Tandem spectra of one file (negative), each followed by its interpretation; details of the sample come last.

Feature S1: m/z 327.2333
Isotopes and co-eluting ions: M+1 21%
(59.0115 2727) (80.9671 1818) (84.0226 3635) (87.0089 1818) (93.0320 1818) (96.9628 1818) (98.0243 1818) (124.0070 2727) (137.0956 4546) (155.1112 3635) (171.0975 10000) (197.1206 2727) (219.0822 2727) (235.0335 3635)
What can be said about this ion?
Low-mass fragments fit 87.0089 C3H3O3-. It comes off at 114 s.

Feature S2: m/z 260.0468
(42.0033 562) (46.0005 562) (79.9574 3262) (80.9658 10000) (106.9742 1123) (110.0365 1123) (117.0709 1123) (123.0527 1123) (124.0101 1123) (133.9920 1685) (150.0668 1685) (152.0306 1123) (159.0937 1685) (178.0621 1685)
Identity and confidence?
Not annotated. It comes off at 117 s.

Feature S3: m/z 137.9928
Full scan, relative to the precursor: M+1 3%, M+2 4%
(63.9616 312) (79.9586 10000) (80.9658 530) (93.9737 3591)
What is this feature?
Reads as inorganic or metal-containing ion. It comes off at 117 s.

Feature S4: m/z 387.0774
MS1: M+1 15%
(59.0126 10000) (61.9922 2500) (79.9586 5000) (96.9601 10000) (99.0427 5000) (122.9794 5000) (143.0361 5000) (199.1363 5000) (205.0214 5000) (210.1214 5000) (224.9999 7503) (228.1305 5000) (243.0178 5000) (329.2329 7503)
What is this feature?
Unknown. It comes off at 118 s.

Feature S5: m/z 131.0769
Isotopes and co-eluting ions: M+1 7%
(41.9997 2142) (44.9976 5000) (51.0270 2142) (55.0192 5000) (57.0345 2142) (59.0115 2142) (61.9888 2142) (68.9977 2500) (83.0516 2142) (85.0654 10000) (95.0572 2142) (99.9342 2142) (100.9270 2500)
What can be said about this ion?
Precursor loses 2 H2O to 95.0572. It comes off at 119 s.

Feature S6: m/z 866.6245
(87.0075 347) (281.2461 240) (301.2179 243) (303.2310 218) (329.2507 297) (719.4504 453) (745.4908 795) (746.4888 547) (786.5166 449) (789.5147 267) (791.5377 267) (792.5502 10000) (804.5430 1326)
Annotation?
Best ion formula, uncertain: C49H89NO9P-. It comes off at 122 s.

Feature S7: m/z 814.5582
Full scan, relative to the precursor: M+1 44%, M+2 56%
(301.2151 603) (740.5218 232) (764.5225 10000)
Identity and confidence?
Ion C44H81NO10P-, likely [M+CH3COO]- of C42H78NO8P; structure open. It comes off at 123 s.

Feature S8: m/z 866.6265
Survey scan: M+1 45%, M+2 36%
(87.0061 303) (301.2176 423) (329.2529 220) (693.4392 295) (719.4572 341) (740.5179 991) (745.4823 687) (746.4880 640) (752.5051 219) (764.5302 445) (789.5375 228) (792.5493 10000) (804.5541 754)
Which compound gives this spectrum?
Best ion formula, uncertain: C49H89NO9P-. It comes off at 127 s.

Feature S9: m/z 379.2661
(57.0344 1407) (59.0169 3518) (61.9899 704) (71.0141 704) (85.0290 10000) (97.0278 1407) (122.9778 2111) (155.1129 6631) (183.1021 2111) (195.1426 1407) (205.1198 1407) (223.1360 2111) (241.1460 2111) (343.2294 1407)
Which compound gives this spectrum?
Low-mass fragments fit 71.0141 C3H3O2-, 57.0344 C3H5O-. It comes off at 128 s.

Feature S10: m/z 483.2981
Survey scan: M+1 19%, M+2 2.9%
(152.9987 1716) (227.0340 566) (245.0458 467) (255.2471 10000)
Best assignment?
Tentative formulas, best first: C24H43N4O4S- (score 0.17, explains 100%). It comes off at 130 s.

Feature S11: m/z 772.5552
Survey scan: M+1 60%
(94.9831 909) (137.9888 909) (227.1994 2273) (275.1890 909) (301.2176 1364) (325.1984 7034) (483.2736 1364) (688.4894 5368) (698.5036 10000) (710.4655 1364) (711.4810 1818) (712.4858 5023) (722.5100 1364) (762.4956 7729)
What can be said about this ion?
Best ion formula, uncertain: C42H78NO11-. It comes off at 132 s.

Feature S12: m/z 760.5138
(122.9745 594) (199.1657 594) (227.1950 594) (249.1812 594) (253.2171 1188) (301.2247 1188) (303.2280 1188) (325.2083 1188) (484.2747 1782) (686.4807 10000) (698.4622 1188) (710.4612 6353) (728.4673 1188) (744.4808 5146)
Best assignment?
Best ion formula, uncertain: C40H75NO10P-. It comes off at 134 s.

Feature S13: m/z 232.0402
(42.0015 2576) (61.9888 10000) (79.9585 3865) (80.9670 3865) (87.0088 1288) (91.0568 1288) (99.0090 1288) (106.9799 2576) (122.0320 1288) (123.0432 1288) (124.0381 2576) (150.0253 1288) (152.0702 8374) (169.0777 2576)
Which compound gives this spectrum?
Low-mass fragments fit 91.0568 C7H7-, 87.0088 C3H3O3-. Tentative formulas, best first: C7H10N3O4S- (score 0.16, explains 62%). It comes off at 135 s.

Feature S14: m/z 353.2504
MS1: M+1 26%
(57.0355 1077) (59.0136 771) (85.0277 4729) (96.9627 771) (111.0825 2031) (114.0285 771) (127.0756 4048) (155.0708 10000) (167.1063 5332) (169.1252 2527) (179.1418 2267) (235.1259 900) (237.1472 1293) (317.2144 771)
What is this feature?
Low-mass fragments fit 59.0136 C2H3O2-, 57.0355 C3H5O-. It comes off at 135 s.

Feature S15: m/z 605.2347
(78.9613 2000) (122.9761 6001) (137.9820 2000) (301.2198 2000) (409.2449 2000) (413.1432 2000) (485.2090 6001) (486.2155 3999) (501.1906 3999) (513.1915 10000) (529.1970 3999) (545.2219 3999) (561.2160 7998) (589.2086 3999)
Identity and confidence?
Precursor loses C2H4O2 to 545.2219. It comes off at 136 s.

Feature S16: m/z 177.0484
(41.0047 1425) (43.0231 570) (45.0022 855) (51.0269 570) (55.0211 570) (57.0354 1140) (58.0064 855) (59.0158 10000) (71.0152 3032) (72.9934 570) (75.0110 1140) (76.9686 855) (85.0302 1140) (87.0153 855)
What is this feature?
Unassigned. It comes off at 137 s.

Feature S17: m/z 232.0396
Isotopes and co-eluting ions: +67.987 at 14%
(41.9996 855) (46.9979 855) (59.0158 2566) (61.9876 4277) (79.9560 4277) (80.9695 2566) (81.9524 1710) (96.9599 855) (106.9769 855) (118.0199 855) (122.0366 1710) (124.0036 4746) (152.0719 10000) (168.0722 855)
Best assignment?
Low-mass fragments fit 59.0158 C2H3O2-. Tentative formulas, best first: C8H11NO5P- (score 0.35, explains 48%). It comes off at 137 s.

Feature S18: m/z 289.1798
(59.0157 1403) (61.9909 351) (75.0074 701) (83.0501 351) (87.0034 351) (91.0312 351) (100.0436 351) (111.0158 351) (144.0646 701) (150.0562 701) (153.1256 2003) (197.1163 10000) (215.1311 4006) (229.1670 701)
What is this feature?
Best ion formula, uncertain: C18H25O3-. Some main peaks are unassigned, so the spectrum may be mixed. It comes off at 137 s.

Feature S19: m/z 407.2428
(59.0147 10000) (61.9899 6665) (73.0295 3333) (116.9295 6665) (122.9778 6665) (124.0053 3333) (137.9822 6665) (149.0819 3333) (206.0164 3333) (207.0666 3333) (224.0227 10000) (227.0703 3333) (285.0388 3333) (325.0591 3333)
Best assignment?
Best ion formula, uncertain: C23H35O6-. Some main peaks are unassigned, so the spectrum may be mixed. It comes off at 144 s.

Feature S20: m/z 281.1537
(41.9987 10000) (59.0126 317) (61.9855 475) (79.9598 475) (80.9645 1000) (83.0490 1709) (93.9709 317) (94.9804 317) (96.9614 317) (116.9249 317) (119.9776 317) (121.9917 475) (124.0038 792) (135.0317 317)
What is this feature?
Tentative formulas, best first: C11H25N2O4S- (score 0.08, explains 61%). The spectrum may be mixed. It comes off at 145 s.

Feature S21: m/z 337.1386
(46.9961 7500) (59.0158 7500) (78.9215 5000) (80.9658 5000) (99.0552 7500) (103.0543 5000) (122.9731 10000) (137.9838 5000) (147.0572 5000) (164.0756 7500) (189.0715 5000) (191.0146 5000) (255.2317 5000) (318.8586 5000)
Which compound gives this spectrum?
Low-mass fragments fit 59.0158 C2H3O2-. It comes off at 145 s.

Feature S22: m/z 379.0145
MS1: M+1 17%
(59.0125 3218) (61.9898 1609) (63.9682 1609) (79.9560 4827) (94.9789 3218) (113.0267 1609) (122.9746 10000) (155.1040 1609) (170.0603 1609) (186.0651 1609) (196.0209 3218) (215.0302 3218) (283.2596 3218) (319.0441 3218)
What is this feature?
Low-mass fragments fit 113.0267 C5H5O3-. Commonly read as 113.0267 (hexuronic acid or hexose fragment), though other structures fit. It comes off at 145 s.

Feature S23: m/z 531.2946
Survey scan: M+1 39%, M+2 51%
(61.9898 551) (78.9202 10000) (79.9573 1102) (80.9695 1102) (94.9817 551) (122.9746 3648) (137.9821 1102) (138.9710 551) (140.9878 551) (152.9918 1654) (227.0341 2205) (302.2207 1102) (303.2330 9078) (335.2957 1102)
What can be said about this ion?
Main product ions: 335.2957 C22H39O2-, 303.2330 C20H31O2-. Best ion formula, uncertain: C30H43O8-. It comes off at 146 s.

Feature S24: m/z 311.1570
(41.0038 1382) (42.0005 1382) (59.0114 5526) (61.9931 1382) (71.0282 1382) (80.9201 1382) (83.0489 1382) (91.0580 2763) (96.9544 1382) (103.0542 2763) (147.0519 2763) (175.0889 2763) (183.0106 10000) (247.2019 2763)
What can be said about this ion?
Low-mass fragments fit 41.0038 C2HO-. It comes off at 147 s.

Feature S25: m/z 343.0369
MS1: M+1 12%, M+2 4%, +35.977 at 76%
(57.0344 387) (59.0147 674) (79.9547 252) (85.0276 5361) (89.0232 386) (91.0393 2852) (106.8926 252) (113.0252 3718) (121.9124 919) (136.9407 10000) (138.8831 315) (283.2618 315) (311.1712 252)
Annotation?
Low-mass fragments fit 91.0393 C3H7O3-, 59.0147 C2H3O2-. It comes off at 147 s.

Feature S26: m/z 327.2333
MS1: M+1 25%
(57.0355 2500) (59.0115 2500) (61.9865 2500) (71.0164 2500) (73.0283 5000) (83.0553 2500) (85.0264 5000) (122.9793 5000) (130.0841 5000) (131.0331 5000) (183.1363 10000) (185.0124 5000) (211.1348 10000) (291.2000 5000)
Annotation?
Low-mass fragments fit 57.0355 C3H5O-. It comes off at 148 s.

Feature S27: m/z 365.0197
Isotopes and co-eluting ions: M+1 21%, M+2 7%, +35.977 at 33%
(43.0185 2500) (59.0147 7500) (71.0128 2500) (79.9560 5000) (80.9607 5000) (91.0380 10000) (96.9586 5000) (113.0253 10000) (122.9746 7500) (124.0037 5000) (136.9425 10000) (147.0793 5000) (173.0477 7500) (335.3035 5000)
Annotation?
Low-mass fragments fit 71.0128 C3H3O2-, 59.0147 C2H3O2-, 43.0185 C2H3O-. It comes off at 148 s.

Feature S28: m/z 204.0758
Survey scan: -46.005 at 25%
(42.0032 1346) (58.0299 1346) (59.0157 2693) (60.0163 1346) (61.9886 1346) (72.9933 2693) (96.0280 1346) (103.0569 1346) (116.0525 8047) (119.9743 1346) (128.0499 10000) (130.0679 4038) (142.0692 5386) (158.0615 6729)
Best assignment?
Low-mass fragments fit 130.0679 C9H8N-, 59.0157 C2H3O2-, 58.0299 C2H4NO-. It comes off at 150 s.

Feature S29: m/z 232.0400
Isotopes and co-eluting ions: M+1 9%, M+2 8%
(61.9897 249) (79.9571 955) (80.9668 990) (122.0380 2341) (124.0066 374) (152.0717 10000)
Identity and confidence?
Tentative formulas, best first: C5H15NO5PS- (score 0.26, explains 76%). It comes off at 150 s.

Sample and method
Source: Haliotis discus hannai
Instrument: ABI Sciex 5600 TripleTOF
Treatment: 31 °C acute heat for 3 hours
Acclimation: 30 °C for 62 days
Material: hepatopancreas
Method: negative ion mode, HILIC
Sample: heat exposure: group H exposure to 31°C for 3hours; chromatography: HILIC; Acquity UPLC BEH Amide (100 x 2.1mm, 1.7µm)
Data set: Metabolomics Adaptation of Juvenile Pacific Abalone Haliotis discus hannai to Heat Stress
